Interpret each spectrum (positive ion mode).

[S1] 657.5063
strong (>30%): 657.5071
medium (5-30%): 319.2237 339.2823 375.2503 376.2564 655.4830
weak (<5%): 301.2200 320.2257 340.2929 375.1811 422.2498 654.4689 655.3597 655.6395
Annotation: The ion is C39H70NaO6+. Class: Glycerolipids. A better scan would help confirm this. Estimated probability 0.91. It comes off at 544 s.
Fragment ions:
339.2823: C19H40NaO3+
657.5071: C39H70NaO6+ precursor

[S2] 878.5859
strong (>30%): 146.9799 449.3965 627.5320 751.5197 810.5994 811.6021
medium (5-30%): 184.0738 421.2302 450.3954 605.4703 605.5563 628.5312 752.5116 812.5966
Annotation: Best ion formula, uncertain: C47H86NNaO10P+. Another ion of the same compound would help confirm this. Estimated probability 0.54. It comes off at 545 s.
Fragment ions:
146.9799: C2H5NaO4P+

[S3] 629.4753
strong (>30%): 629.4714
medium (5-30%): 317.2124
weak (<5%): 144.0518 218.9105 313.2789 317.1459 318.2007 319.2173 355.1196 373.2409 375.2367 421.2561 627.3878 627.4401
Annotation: The ion is C37H66NaO6+. A better scan would help confirm this. It comes off at 547 s.

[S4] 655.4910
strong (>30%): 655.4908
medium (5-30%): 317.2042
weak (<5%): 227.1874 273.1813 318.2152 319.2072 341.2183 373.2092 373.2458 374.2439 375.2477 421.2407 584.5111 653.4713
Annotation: Best ion formula, uncertain: C39H68NaO6+. A better scan would help confirm this. It comes off at 549 s.

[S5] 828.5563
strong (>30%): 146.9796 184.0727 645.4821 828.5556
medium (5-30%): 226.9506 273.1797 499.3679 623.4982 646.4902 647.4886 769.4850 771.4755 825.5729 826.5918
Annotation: Best ion formula, uncertain: C46H80NNaO8P+. Class: Glycerophospholipids. A better scan would help confirm this. Estimated probability 0.84. It comes off at 549 s.
Fragment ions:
146.9796: C2H5NaO4P+
273.1797: C16H26NaO2+
828.5556: C46H80NNaO8P+ precursor

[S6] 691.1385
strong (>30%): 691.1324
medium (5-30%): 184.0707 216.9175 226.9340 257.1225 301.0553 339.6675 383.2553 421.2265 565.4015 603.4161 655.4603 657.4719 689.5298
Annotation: Reads as inorganic or metal-containing ion. A better scan would help confirm this. Estimated probability 0.73. It comes off at 553 s.

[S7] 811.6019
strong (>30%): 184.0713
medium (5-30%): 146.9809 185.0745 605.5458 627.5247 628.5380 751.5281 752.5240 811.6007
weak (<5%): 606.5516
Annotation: Likely the lipid PC 38:4 (C46H84NO8P, [M+H]+). The selected precursor is its M+1 isotope peak. Estimated probability 0.76. It comes off at 557 s.

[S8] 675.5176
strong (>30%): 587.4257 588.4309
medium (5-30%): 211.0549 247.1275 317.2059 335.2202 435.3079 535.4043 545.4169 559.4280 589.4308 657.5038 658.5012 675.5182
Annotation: Best ion formula, uncertain: C39H72NaO7+. Another ion of the same compound would help confirm this. Estimated probability 0.52. It comes off at 558 s.
Fragment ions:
211.0549: C8H12NaO5+
247.1275: C13H20NaO3+
317.2059: C18H30NaO3+
545.4169: C32H58NaO5+ (C7H14O2 lost)
559.4280: C33H60NaO5+ (C6H12O2 lost)
587.4257: C34H60NaO6+ (C5H12O lost)
657.5038: C39H70NaO6+ (H2O lost)
675.5182: C39H72NaO7+ precursor

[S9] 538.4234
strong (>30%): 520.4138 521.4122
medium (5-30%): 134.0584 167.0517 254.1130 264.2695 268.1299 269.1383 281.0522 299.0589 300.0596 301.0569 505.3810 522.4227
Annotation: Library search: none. Tentative formulas, best first: C28H61NO6P+, score 0.36. Neutral losses: H2O to 520.4138. It comes off at 562 s.

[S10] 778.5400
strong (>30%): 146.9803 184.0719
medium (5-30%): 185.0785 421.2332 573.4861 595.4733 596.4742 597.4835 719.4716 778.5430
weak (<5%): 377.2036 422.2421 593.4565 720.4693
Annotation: Likely formula C44H76NO8P ([M+H]+, ion C44H77NO8P+). Class: Glycerophospholipids. Estimated probability 0.80. It comes off at 569 s.
Fragment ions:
184.0719: C5H15NO4P+
185.0785: C9H13O4+
573.4861: C37H65O4+
595.4733: C39H63O4+ (C5H14NO4P lost)

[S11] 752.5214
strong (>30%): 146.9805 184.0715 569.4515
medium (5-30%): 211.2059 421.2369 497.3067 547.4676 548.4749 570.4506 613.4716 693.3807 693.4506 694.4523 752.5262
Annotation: Best ion formula, uncertain: C42H75NO8P+. Estimated probability 0.50. It comes off at 576 s.
Fragment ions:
184.0715: C5H15NO4P+
211.2059: C14H27O+
547.4676: C35H63O4+
693.4506: C39H66O8P+ (C3H9N lost)
752.5262: C42H75NO8P+ precursor

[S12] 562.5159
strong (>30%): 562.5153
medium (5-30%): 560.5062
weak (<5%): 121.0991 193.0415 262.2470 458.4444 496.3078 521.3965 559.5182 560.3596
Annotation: Best ion formula, uncertain: C36H68NO3+. A better scan would help confirm this. It comes off at 577 s.

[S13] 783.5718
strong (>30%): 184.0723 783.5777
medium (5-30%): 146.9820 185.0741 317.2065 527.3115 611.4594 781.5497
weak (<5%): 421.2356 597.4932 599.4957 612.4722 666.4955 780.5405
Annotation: Best ion formula, uncertain: C42H82NNaO8P+. The selected precursor is its M+1 isotope peak. Estimated probability 0.76. It comes off at 584 s.

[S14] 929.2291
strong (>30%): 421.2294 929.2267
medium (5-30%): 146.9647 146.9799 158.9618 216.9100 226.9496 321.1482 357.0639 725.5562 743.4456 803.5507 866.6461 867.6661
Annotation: Reads as siloxane background ion. A better scan would help confirm this. Estimated probability 0.90. It comes off at 589 s.

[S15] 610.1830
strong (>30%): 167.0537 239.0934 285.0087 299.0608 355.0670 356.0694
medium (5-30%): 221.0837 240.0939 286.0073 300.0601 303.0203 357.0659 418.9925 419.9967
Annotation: Reads as siloxane background ion. Estimated probability 0.95. It comes off at 590 s.

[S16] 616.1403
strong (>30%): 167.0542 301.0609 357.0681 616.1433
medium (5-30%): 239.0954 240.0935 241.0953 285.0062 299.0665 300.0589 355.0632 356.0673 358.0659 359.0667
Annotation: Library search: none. Tentative formulas, best first: C25H31NO15P+, score 0.08. It comes off at 591 s.

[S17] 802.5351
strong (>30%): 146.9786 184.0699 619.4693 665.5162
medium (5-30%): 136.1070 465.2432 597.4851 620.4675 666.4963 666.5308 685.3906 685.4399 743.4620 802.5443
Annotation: Best ion formula, uncertain: C46H77NO8P+. It comes off at 593 s.

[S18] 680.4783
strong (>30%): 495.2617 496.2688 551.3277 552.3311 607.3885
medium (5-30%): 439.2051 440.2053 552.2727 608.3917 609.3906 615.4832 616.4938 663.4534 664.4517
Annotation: Likely Tris(2,4-di-tert-butylphenyl)phosphate, CC(C)(C)c1ccc(OP(=O)(Oc2ccc(C(C)(C)C)cc2C(C)(C)C)Oc2ccc(C(C)(C)C)cc2C(C)(C)C)c(C(C)(C)C)c1 (C42H63O4P, [M+NH4]+). Class: Organic phosphoric acids and derivatives. Estimated probability 0.79. It comes off at 595 s.
Chance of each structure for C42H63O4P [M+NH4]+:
Tris(2,4-di-tert-butylphenyl)phosphate, CC(C)(C)c1ccc(OP(=O)(Oc2ccc(C(C)(C)C)cc2C(C)(C)C)Oc2ccc(C(C)(C)C)cc2C(C)(C)C)c(C(C)(C)C)c1: 79%
not listed: 21%
Fragment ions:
495.2617: C30H40O4P+ (C12H27N lost)
551.3277: C34H48O4P+ (C8H19N lost)
607.3885: C38H56O4P+ (C4H11N lost)
663.4534: C42H64O4P+ (NH3 lost)

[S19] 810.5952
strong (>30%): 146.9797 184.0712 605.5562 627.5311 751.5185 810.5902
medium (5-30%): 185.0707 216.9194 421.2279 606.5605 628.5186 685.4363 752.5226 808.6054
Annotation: The ion is C46H85NO8P+. Class: Glycerophospholipids. A better scan would help confirm this. Estimated probability 0.94. It comes off at 596 s.
Fragment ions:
184.0712: C5H15NO4P+
627.5311: C41H71O4+ (C5H14NO4P lost)
751.5185: C43H76O8P+ (C3H9N lost)
810.5902: C46H85NO8P+ precursor

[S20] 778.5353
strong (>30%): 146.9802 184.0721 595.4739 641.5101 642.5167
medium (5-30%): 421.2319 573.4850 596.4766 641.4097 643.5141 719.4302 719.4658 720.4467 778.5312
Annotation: A weak lead: PC 36:6, C44H76NO8P, [M+H]+. Estimated probability 0.59. It comes off at 602 s.
Fragment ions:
184.0721: C5H15NO4P+
573.4850: C37H65O4+
641.4097: C35H62O8P+ (C9H15N lost)
642.5167: C37H73NO5P+ (C7H4O3 lost)
719.4658: C41H68O8P+ (C3H9N lost)
778.5312: C44H77NO8P+ precursor

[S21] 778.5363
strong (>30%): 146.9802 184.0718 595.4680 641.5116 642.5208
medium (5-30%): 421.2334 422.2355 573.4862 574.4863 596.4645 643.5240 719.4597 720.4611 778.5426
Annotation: Likely the lipid PC 36:6 (C44H76NO8P, [M+H]+). Estimated probability 0.76. It comes off at 604 s.
Fragment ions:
184.0718: C5H15NO4P+
573.4862: C37H65O4+
719.4597: C41H68O8P+ (C3H9N lost)

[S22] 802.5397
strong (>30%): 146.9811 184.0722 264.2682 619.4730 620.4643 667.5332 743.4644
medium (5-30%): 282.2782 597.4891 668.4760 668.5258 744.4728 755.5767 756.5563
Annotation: Best ion formula, uncertain: C44H78NNaO8P+. A better scan would help confirm this. Estimated probability 0.69. It comes off at 607 s.
Fragment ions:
146.9811: C2H5NaO4P+
264.2682: C18H34N+
282.2782: C18H36NO+
743.4644: C41H69NaO8P+ (C3H9N lost)

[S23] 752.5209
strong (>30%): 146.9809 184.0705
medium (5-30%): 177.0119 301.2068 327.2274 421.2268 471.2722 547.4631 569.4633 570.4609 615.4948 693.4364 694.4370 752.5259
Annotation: Likely formula C42H74NO8P ([M+H]+, ion C42H75NO8P+). Estimated probability 0.76. It comes off at 612 s.
Fragment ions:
184.0705: C5H15NO4P+
615.4948: C39H67O5+ (C3H8NO3P lost)
752.5259: C42H75NO8P+ precursor

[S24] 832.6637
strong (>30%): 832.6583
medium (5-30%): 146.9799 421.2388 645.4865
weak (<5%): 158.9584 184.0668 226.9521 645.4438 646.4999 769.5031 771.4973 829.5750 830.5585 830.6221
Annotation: The ion is C48H91NNaO8+. Another ion of the same compound would help confirm this. It comes off at 613 s.

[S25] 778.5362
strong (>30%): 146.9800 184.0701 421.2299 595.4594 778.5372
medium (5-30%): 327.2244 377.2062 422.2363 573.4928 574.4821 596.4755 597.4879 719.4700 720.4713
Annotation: Best ion formula, uncertain: C44H77NO8P+. Class: Glycerophospholipids. Estimated probability 0.76. It comes off at 614 s.
Fragment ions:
574.4821: C36H64NO4+
597.4879: C39H65O4+ (C5H12NO4P lost)
778.5372: C44H77NO8P+ precursor

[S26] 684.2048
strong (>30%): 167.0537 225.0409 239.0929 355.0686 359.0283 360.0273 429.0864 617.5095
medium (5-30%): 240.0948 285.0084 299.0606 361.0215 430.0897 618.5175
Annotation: Reads as siloxane background ion. Estimated probability 0.95. It comes off at 620 s.

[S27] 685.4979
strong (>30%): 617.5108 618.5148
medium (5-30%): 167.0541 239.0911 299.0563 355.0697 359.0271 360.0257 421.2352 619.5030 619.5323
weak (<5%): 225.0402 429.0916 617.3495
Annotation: Reads as siloxane background ion. A better scan would help confirm this. Estimated probability 0.93. It comes off at 628 s.

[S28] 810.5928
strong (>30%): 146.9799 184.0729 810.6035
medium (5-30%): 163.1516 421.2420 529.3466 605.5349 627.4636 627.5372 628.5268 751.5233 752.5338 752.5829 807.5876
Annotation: Best ion formula, uncertain: C46H85NO8P+. It comes off at 628 s.

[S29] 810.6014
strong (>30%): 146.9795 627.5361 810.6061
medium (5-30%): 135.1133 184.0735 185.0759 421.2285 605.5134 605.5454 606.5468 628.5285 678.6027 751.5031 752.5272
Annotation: Best ion formula, uncertain: C46H85NO8P+. Class: Glycerophospholipids. Estimated probability 0.80. It comes off at 632 s.
Fragment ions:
605.5134: C38H69O5+
605.5454: C39H73O4+
627.5361: C41H71O4+ (C5H14NO4P lost)
628.5285: C40H70NO4+ (C6H15O4P lost)

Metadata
Source given for the study: animalia
Acquired on: maXis
Preparation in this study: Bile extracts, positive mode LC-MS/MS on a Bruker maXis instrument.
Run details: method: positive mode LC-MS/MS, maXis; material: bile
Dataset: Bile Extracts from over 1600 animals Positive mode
Keywords: Bile Acids, Animals, Bile Salts
